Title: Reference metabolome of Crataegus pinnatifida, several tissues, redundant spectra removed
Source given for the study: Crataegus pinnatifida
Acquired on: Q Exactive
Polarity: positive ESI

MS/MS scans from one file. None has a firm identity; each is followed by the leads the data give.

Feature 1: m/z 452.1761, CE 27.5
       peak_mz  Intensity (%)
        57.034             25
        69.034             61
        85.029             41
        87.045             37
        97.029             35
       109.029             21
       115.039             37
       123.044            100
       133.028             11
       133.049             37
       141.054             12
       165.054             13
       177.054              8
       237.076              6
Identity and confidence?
[M+NH4]+ of C18H26O12; a weak lead is OCc1ccc(OC2OC(COC3OCC(O)(CO)C3O)C(O)C(O)C2O)c(O)c1 or something close to it.

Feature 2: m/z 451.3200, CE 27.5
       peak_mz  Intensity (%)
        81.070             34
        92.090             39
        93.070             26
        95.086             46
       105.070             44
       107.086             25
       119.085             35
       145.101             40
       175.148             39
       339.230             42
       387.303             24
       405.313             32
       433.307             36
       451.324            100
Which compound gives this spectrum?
By mass alone: 119.085 C9H11+, 105.070 C8H9+, 95.086 C7H11+.

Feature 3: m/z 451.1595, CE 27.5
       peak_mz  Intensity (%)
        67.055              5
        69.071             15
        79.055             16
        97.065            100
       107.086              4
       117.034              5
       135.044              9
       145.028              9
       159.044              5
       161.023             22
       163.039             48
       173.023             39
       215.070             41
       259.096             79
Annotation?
Ion formula probably C22H27O10+.

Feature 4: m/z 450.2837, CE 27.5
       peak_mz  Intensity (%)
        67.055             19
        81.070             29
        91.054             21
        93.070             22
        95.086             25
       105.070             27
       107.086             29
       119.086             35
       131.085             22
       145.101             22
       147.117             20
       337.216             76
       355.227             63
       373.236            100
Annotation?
Likely formula C25H36O6 ([M+NH4]+, ion C25H40NO6+).

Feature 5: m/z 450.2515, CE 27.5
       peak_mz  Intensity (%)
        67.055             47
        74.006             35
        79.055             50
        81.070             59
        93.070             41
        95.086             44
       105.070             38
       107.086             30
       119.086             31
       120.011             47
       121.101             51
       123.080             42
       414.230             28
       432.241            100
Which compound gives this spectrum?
Candidate ion formulas, none certain: C21H40NO7S+, score 0.45. Neutral losses: H2O to 432.241. By mass alone: 121.101 C9H13+, 81.070 C6H9+, 79.055 C6H7+.

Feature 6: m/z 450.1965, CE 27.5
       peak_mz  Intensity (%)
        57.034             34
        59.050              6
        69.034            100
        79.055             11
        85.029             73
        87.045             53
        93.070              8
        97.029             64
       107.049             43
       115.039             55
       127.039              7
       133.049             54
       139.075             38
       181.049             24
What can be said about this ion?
[M+NH4]+ of C19H28O11; a weak lead is COc1cc(C)ccc1OC1OC(COC2OCC(O)(CO)C2O)C(O)C(O)C1O or something close to it.
Possible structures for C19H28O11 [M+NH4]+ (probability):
COc1cc(C)ccc1OC1OC(COC2OCC(O)(CO)C2O)C(O)C(O)C1O 39%
other 61%

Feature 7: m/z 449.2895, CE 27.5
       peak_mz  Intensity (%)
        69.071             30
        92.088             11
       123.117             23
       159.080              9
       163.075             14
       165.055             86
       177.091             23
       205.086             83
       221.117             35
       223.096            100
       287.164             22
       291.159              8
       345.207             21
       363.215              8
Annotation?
Likely formula C26H40O6 ([M+H]+, ion C26H41O6+).

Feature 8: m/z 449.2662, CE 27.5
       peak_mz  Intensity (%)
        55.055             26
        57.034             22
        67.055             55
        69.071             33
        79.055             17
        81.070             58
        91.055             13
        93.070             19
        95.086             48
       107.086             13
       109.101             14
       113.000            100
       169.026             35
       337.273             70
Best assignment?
Likely formula C22H41O7P ([M+H]+, ion C22H42O7P+).
Possible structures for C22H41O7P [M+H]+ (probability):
CCCCCC=CCC=CCCCCCCCC(=O)OCC(O)COP(=O)(O)OC 50%
CCCCCC=CCC=CCCCCCCCC(=O)OC(CO)COP(=O)(O)OC (in silico) 4%
other 46%
